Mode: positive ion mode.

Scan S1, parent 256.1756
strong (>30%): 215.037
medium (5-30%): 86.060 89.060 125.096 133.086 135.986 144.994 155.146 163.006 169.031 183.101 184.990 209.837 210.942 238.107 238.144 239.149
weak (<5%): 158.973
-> Composition C10H26NO6+; not identified further. A better scan would help confirm this. Some main peaks are unassigned, so the spectrum may be mixed. Retention 53 s.

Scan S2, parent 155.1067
strong (>30%): 95.086 [C7H11+] 97.065 [C6H9O+] 99.044 [C5H7O2+] 113.964 131.974 155.107 [precursor]
medium (5-30%): 79.054 [C6H7+] 81.070 [C6H9+] 85.065 [C5H9O+] 90.948 93.070 [C7H9+] 95.049 [C6H7O+] 109.065 [C7H9O+] 109.101 [C8H13+] 111.044 [C6H7O2+] 111.080 [C7H11O+] 113.079 137.060 137.096 [C9H13O+]
weak (<5%): 91.054 107.086 [C8H11+] 108.959 113.060 [C6H9O2+] 114.091 119.086 127.075 137.023 137.107
-> C9H15O2+; most likely C9H14O2 as [M+H]+. No structure assigned. Confidence 0.85. Retention 61 s.

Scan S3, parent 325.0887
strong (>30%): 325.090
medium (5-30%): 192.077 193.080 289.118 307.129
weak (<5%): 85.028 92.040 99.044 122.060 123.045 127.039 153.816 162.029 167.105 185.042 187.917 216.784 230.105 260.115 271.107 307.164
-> By mass alone: 127.039 C6H7O3+, 122.060 C7H8NO+, 99.044 C5H7O2+, 85.028 C4H5O2+. Retention 30 s.

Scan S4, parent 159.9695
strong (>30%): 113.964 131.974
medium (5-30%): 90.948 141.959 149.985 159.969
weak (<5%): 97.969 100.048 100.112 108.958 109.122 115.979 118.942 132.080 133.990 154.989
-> Likely inorganic or metal-containing ion. Confidence 0.80. Retention 60 s.

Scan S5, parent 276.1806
strong (>30%): 187.096 [C9H15O4+] 276.183 [precursor]
medium (5-30%): 97.065 [C6H9O+] 128.071 [C6H10NO2+] 140.107 [C8H14NO+] 143.070 [C7H11O3+] 158.118 [C8H16NO2+] 169.085 204.123 [C9H18NO4+] 260.092 261.100
weak (<5%): 87.044 [C4H7O2+] 99.044 [C5H7O2+] 110.061 125.060 [C7H9O2+] 127.075 130.122 [C7H16NO+] 131.126 141.091 195.103 217.106 [C10H17O5+] 223.096 230.104 232.096 241.106 258.111 258.134 258.171
-> Composition C13H26NO5+; not identified further. A better scan would help confirm this. Confidence 0.90. Retention 49 s.

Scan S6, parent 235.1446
strong (>30%): 114.055 [C5H8NO2+] 178.086 [C10H12NO2+]
medium (5-30%): 96.044 [C5H6NO+] 113.964 120.081 [C8H10N+] 122.097 [C8H12N+] 132.081 [C9H10N+] 134.096 [C9H12N+] 154.086 [C8H12NO2+] 160.075 [C10H10NO+] 165.102 [C9H13N2O+] 193.098 [C10H13N2O2+] 217.105 235.147
weak (<5%): 95.049 105.070 108.080 119.085 126.091 [C7H12NO+] 131.974 147.081 150.091 174.127 189.111 193.931 211.940 221.192 229.974
-> Tentative composition C13H19N2O2+. Confidence 0.77. Retention 62 s.

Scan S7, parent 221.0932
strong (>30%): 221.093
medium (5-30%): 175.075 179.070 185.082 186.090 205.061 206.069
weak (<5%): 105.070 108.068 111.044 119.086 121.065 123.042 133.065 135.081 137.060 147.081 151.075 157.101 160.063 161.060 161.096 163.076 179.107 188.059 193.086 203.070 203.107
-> By mass alone: 157.101 C12H13+, 121.065 C8H9O+, 119.086 C9H11+, 111.044 C6H7O2+, 105.070 C8H9+. Retention 62 s.

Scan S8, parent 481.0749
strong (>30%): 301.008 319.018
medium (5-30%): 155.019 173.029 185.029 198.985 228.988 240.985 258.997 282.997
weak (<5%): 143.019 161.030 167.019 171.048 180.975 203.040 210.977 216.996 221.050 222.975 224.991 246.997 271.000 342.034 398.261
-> Ranked ion formulas (unconfirmed): C14H24N2NaO11P2+ 0.18. Retention 22 s.

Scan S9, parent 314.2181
strong (>30%): 83.049 [C5H7O+] 87.044 [C4H7O2+] 127.076 [C7H11O2+] 240.123 269.159 [C11H25O7+]
medium (5-30%): 89.059 [C4H9O2+] 99.044 [C5H7O2+] 100.135 101.059 [C5H9O2+] 178.120 179.865 189.936 238.145 246.836 251.150 [C11H23O6+] 263.780 268.096 296.189
-> Tentative composition C13H32NO7+. Confidence 0.68. Retention 38 s.

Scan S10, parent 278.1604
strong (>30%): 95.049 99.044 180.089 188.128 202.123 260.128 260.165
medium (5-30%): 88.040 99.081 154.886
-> Tentative composition C12H24NO6+. Another ion of the same compound would help confirm this. Retention 47 s.

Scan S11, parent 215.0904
strong (>30%): 139.073 151.074 215.089 [precursor]
medium (5-30%): 81.070 [C6H9+] 87.044 [C4H7O2+] 95.049 [C6H7O+] 95.086 [C7H11+] 97.029 [C5H5O2+] 97.065 [C6H9O+] 99.044 [C5H7O2+] 109.065 [C7H9O+] 111.044 [C6H7O2+] 113.059 [C6H9O2+] 115.039 [C5H7O3+] 116.071 123.080 125.059 [C7H9O2+] 127.039 [C6H7O3+] 137.059 [C8H9O2+] 141.055 [C7H9O3+] 153.089 155.034 [C7H7O4+] 155.070 [C8H11O3+] 169.049 [C8H9O4+] 169.086 [C9H13O3+] 179.070 [C10H11O3+] 197.081 [C10H13O4+] 197.129
-> Tentative composition C10H15O5+. Another ion of the same compound would help confirm this. Confidence 0.86. Retention 31 s.

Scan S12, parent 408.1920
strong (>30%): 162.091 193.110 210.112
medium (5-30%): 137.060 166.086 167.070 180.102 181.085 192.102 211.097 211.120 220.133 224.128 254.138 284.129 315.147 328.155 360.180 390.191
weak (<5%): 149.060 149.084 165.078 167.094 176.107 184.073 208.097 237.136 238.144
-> Ranked ion formulas (unconfirmed): C23H26N3O4+ 0.78. The first would be C23H25N3O4 as [M+H]+. If C23H26N3O4+: fragments: 328.155 C19H22NO4+, 284.129 C17H18NO3+, 254.138 C13H20NO4+, 224.128 C12H18NO3+, 220.133 C13H18NO2+, 211.097 C11H15O4+, 210.112 C11H16NO3+, 208.097 C11H14NO3+, 192.102 C11H14NO2+, 181.085 C10H13O3+, 180.102 C10H14NO2+, 176.107 C11H14NO+, 167.070 C9H11O3+, 166.086 C9H12NO2+, 162.091 C10H12NO+, 149.060 C9H9O2+, 137.060 C8H9O2+. Retention 31 s.

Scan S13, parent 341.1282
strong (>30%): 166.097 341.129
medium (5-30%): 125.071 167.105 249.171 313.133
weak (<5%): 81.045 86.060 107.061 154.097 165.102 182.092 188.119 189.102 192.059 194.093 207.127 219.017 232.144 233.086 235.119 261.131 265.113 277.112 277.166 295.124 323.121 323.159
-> Neutral losses: CO to 313.133, CH2O2 + H2O to 277.112. By mass alone: 166.097 C8H12N3O+, 154.097 C7H12N3O+, 125.071 C6H9N2O+. Ranked ion formulas (unconfirmed): C14H21N4O4S+ 0.34. Retention 28 s.

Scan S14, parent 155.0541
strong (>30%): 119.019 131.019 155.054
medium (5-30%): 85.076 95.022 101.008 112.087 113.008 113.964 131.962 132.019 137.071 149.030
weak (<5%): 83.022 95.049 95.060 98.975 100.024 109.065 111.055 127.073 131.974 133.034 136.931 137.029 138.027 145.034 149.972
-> Tentative composition C3H8N4NaO2+. Retention 21 s.

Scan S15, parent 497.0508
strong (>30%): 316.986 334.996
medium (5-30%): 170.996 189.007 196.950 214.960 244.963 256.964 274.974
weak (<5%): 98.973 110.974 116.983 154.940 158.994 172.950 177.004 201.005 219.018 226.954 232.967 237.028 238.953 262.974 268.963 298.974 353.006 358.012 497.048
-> Probably not a sample metabolite as such: iron adduct ion, FeC18H21N2O11+. Confidence 0.63. Retention 22 s.

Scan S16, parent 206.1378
strong (>30%): 76.076 [C3H10NO+] 170.118 [C9H16NO2+] 188.107 188.128 [C9H18NO3+] 206.138 [precursor]
medium (5-30%): 87.044 [C4H7O2+] 88.039 [C3H6NO2+] 90.055 [C3H8NO2+] 95.049 [C6H7O+] 102.055 [C4H8NO2+] 120.081 [C8H10N+] 122.096 [C8H12N+] 128.107 [C7H14NO+] 130.086 [C6H12NO2+] 132.081 136.062 136.076 [C8H10NO+] 145.088 146.081 [C6H12NO3+] 146.096 147.080 160.097 [C7H14NO3+] 160.112 162.091 164.070 164.107 178.086 188.091
-> Tentatively Dexpanthenol, CC(C)(CO)C(O)C(=O)NCCCO (C9H19NO4, [M+H]+). Confidence 0.70. Retention 35 s.
Candidates for C9H19NO4 [M+H]+, with the chance of each: Dexpanthenol, CC(C)(CO)C(O)C(=O)NCCCO (0.70); none of these (0.30)

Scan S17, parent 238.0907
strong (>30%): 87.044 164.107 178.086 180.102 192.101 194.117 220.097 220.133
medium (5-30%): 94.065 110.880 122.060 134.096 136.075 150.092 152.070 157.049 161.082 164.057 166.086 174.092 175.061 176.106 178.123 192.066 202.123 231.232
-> By mass alone: 164.107 C10H14NO+, 150.092 C9H12NO+, 136.075 C8H10NO+, 134.096 C9H12N+, 122.060 C7H8NO+, 94.065 C6H8N+, 87.044 C4H7O2+. Commonly read as 136.075 (tyrosine immonium), though other structures fit. Retention 46 s.

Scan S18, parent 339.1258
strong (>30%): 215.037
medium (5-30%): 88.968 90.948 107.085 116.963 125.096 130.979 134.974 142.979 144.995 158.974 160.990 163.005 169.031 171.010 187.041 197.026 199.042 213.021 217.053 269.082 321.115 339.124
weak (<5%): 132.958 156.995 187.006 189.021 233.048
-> Probably not a sample metabolite as such: iron adduct ion, FeC16H27O4+. Confidence 0.82. Retention 54 s.

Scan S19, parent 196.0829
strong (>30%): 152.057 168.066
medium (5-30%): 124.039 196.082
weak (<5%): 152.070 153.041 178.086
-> Composition C7H10N5O2+; not identified further. A better scan would help confirm this. Retention 23 s.

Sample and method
Source given for the study: Homo sapiens
MS platform: Q Exactive
Preparation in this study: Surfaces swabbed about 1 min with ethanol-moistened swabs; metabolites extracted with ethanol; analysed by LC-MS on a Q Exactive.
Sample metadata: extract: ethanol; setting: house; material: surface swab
Study: Homechem LCMS data
